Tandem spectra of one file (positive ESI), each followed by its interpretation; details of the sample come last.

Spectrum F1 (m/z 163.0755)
51.025 3
55.055 3
57.070 4
71.072 3
72.045 7
76.930 4
89.060 6
91.889 5
95.086 4
100.024 22
105.034 100 C7H5O+
106.037 5
107.086 7 C8H11+
109.101 8
116.878 4
120.836 5
121.101 10
123.081 5
123.117 5
124.087 5
145.860 4
163.076 32 precursor
Interpretation: Likely formula C10H10O2 ([M+H]+, ion C10H11O2+). Confidence 0.84. Retention time: 336 s.
Ranked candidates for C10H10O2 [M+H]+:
- 0.14 3-oxatricyclo[5.2.1.01,5]dec-8-en-2-ylidenemethanone, O=C=C1OCC2CC3C=CC12C3
- 0.14 Benzoylacetone, CC(=O)CC(=O)c1ccccc1
- 0.10 Allyl benzoate, C=CCOC(=O)c1ccccc1
- 0.62 none of these

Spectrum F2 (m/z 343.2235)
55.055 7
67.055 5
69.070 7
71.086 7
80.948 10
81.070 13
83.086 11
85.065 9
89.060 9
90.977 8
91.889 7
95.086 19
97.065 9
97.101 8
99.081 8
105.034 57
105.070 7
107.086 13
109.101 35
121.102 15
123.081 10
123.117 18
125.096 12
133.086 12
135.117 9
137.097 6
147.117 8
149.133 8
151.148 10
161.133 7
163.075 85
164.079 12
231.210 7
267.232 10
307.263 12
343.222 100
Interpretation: Candidate ion formulas, none certain: C17H31N2O5+ 0.48. Fragments with one fitting formula: 161.133 C12H17+, 151.148 C11H19+, 149.133 C11H17+, 147.117 C11H15+, 135.117 C10H15+, 133.086 C6H13O3+, 125.096 C8H13O+, 123.117 C9H15+, 109.101 C8H13+, 107.086 C8H11+, 105.070 C8H9+, 99.081 C6H11O+, 97.101 C7H13+, 97.065 C6H9O+, 95.086 C7H11+, 89.060 C4H9O2+, 85.065 C5H9O+, 83.086 C6H11+, 81.070 C6H9+, 71.086 C5H11+, 69.070 C5H9+, 67.055 C5H7+, 55.055 C4H7+. Retention time: 333 s.

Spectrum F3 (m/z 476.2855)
57.034 8 C3H5O+
59.050 11 C3H7O+
67.055 8 C5H7+
69.070 10 C5H9+
71.050 8 C4H7O+
71.086 7 C5H11+
73.065 7 C4H9O+
83.086 13 C6H11+
87.044 12 C4H7O2+
89.060 34 C4H9O2+
90.977 8
91.889 8
95.086 18 C7H11+
97.065 46 C6H9O+
97.101 8 C7H13+
99.044 35 C5H7O2+
99.081 9 C6H11O+
101.060 16 C5H9O2+
105.070 100 C8H9+
107.086 10 C8H11+
109.065 14 C7H9O+
109.101 21 C8H13+
111.081 19 C7H11O+
113.060 33 C6H9O2+
115.076 14 C6H11O2+
121.102 8
123.081 28
123.117 16 C9H15+
125.097 10 C8H13O+
133.086 15 C6H13O3+
137.096 12
193.871 7
225.128 7 C16H17O+
238.224 7
251.838 7
399.191 8
Interpretation: Best ion formula, uncertain: C23H42NO9+. Confidence 0.77. Retention time: 330 s.

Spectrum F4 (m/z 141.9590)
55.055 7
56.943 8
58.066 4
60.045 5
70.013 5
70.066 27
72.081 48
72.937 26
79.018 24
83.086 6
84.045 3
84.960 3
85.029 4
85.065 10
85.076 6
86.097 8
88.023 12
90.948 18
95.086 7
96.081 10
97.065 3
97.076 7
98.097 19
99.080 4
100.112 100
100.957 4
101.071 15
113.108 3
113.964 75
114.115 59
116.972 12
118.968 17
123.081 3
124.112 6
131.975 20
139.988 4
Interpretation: Losses from the precursor: CO to 113.964. Retention time: 335 s.

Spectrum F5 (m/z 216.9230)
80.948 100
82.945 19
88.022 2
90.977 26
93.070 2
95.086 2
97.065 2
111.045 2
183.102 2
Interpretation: Likely salt cluster ion: C2O2ClF3Na3+. Confidence 0.97. Retention time: 337 s.

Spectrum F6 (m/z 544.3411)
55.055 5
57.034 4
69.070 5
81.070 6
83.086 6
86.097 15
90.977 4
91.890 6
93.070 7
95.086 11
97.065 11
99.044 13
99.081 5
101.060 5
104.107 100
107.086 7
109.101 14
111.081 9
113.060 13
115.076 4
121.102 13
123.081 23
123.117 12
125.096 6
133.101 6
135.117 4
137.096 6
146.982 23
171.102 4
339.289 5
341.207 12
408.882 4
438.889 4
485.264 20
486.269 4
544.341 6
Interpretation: Fragments with one fitting formula: 133.101 C10H13+, 125.096 C8H13O+, 123.117 C9H15+, 113.060 C6H9O2+, 111.081 C7H11O+, 109.101 C8H13+, 107.086 C8H11+, 104.107 C5H14NO+, 99.044 C5H7O2+, 97.065 C6H9O+, 95.086 C7H11+, 93.070 C7H9+, 86.097 C5H12N+, 83.086 C6H11+, 81.070 C6H9+, 69.070 C5H9+, 55.055 C4H7+. Retention time: 325 s.

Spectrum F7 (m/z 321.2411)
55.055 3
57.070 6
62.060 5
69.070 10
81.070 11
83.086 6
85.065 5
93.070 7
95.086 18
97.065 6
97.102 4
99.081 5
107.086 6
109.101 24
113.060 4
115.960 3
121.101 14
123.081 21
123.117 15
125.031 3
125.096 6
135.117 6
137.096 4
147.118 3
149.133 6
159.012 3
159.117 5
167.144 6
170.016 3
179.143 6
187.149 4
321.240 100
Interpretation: Fragments with one fitting formula: 167.144 C11H19O+, 159.117 C12H15+, 149.133 C11H17+, 135.117 C10H15+, 125.096 C8H13O+, 123.117 C9H15+, 109.101 C8H13+, 107.086 C8H11+, 99.081 C6H11O+, 97.102 C7H13+, 97.065 C6H9O+, 95.086 C7H11+, 93.070 C7H9+, 85.065 C5H9O+, 83.086 C6H11+, 81.070 C6H9+, 69.070 C5H9+, 62.060 C2H8NO+, 57.070 C4H9+, 55.055 C4H7+. Retention time: 332 s.

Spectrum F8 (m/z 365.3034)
69.070 8 C5H9+
80.948 11
81.070 5 C6H9+
82.945 5
83.086 9 C6H11+
85.065 7 C5H9O+
89.060 5
90.977 17
91.889 7
95.086 15 C7H11+
97.101 4 C7H13+
107.086 9 C8H11+
109.065 5 C7H9O+
109.101 26 C8H13+
111.081 6 C7H11O+
111.117 5 C8H15+
119.086 5 C9H11+
121.102 7
123.042 9 C5H8NaO2+
123.081 10
123.117 13 C9H15+
125.097 7 C8H13O+
133.102 6 C10H13+
135.118 11 C10H15+
137.097 8
139.076 5
147.117 8 C11H15+
151.149 8 C11H19+
161.133 7 C12H17+
167.068 8 C7H12NaO3+
249.183 9 C14H26NaO2+
263.199 7 C15H28NaO2+
331.160 5
347.259 14
348.261 4
365.303 100 precursor
Interpretation: Best ion formula, uncertain: C21H42NaO3+. Confidence 0.75. Retention time: 335 s.

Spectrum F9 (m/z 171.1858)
55.055 3
69.070 3
72.045 7
72.081 7 C4H10N+
83.086 4 C6H11+
86.097 4
88.953 6
89.071 12
93.070 2
97.065 2
100.112 100 C6H14N+
101.116 7
109.102 3
111.081 7
113.108 5 C6H13N2+
125.097 2
128.144 7 C8H18N+
142.147 15
149.941 2
150.015 3
171.186 9 precursor
Interpretation: Likely formula C10H22N2 ([M+H]+, ion C10H23N2+). Confidence 0.87. Retention time: 326 s.

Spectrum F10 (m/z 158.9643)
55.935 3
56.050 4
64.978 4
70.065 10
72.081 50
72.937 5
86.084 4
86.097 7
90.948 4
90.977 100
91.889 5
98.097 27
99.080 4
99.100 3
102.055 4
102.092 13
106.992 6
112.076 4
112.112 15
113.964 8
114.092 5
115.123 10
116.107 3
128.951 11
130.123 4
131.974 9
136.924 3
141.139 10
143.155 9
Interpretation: No confident match or formula. Retention time: 334 s.

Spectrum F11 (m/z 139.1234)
56.943 1
56.965 4
57.935 2
70.065 4 C4H8N+
70.942 1
72.081 2 C4H10N+
72.937 3
74.097 17 C4H12N+
75.100 1
79.054 2 C6H7+
81.034 2
81.070 2 C6H9+
83.049 1
85.028 1
90.948 1
93.070 2 C7H9+
95.086 2 C7H11+
96.081 2 C6H10N+
97.065 6
97.076 5 C5H9N2+
98.060 2
98.097 10 C6H12N+
98.961 2
99.080 1
111.055 1
111.081 1
111.092 6 C6H11N2+
111.968 1
113.964 6
114.089 1
116.972 13
121.040 4
121.102 5
124.112 2
131.975 1
139.123 100 precursor
Interpretation: Best ion formula, uncertain: C8H15N2+. This spectrum alone may not be enough to confirm it. Confidence 0.73. Retention time: 329 s.

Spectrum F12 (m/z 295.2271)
55.018 11 C3H3O+
55.055 12 C4H7+
57.070 19 C4H9+
67.055 30 C5H7+
69.070 24 C5H9+
71.086 23 C5H11+
79.054 13 C6H7+
80.948 18
81.070 36 C6H9+
83.086 27 C6H11+
90.977 100
91.054 11 C7H7+
93.070 34 C7H9+
95.086 44 C7H11+
97.065 14 C6H9O+
99.081 27 C6H11O+
107.086 28 C8H11+
109.101 35 C8H13+
111.081 28 C7H11O+
119.086 12 C9H11+
121.102 41
123.081 27
123.117 12 C9H15+
133.102 13 C10H13+
135.117 32 C10H15+
137.097 15
147.117 13 C11H15+
149.133 22 C11H17+
151.112 14 C10H15O+
158.964 28
161.096 16 C11H13O+
161.133 14 C12H17+
179.143 51 C12H19O+
203.108 15
221.117 26
277.217 31 C18H29O2+
Interpretation: Likely formula C18H30O3 ([M+H]+, ion C18H31O3+). Confidence 0.83. Retention time: 331 s.

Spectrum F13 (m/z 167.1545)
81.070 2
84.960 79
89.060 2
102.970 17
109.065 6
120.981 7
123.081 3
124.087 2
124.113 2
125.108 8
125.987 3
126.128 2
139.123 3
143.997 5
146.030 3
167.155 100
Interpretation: Best ion formula, uncertain: C10H19N2+. This spectrum alone may not be enough to confirm it. Retention time: 329 s.

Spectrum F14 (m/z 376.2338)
50.038 15
51.035 17
55.055 36 C4H7+
57.034 25 C3H5O+
59.984 18
69.070 52 C5H9+
71.049 27 C4H7O+
79.054 36 C6H7+
81.070 26 C6H9+
83.086 54 C6H11+
85.065 35 C5H9O+
90.977 80
95.086 80 C7H11+
97.065 81 C6H9O+
99.044 43 C5H7O2+
99.081 38 C6H11O+
101.060 32 C5H9O2+
107.042 18
107.086 46 C8H11+
109.101 83 C8H13+
111.081 48 C7H11O+
113.060 61 C6H9O2+
115.076 32 C6H11O2+
121.101 49
123.081 100
123.117 26 C9H15+
135.117 25 C10H15+
137.133 32 C10H17+
156.844 23
158.964 20
178.184 19
231.990 21
276.161 21
357.240 27
359.257 24
Interpretation: Best ion formula, uncertain: C18H34NO7+. Confidence 0.75. Retention time: 325 s.

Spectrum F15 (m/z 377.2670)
69.070 6 C5H9+
73.065 4 C4H9O+
74.881 4
80.948 6
81.914 4
83.086 5 C6H11+
85.065 6 C5H9O+
90.977 14
91.890 10
95.086 14 C7H11+
97.065 12 C6H9O+
99.081 6 C6H11O+
101.006 5
101.060 6 C5H9O2+
102.096 4
106.951 9
109.101 21 C8H13+
111.081 10 C7H11O+
123.081 27
123.117 8 C9H15+
133.101 7 C10H13+
146.194 5
159.117 5 C12H15+
252.017 6
261.795 5
264.242 5
289.251 13 C18H34NaO+
359.257 12 C21H36NaO3+
361.273 8
377.267 100 precursor
Interpretation: Likely formula C21H38O4 ([M+Na]+, ion C21H38NaO4+). Confidence 0.76. Retention time: 339 s.

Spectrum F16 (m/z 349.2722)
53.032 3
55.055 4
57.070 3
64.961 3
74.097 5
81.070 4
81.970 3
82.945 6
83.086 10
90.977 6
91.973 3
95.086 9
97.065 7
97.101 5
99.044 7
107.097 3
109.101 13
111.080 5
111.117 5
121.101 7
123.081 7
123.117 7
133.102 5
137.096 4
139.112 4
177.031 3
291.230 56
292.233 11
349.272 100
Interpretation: Fragments with one fitting formula: 139.112 C9H15O+, 133.102 C10H13+, 123.117 C9H15+, 111.117 C8H15+, 111.080 C7H11O+, 109.101 C8H13+, 99.044 C5H7O2+, 97.101 C7H13+, 97.065 C6H9O+, 95.086 C7H11+, 83.086 C6H11+, 81.070 C6H9+, 74.097 C4H12N+, 57.070 C4H9+, 55.055 C4H7+. Retention time: 331 s.

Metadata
Organism or sample type: Mus musculus
Instrument: Q Exactive
This injection: material: feces; treatment: mono-colonized with Bacteroides fragilis
Title: Mono-Colonized GF Reporter Mice
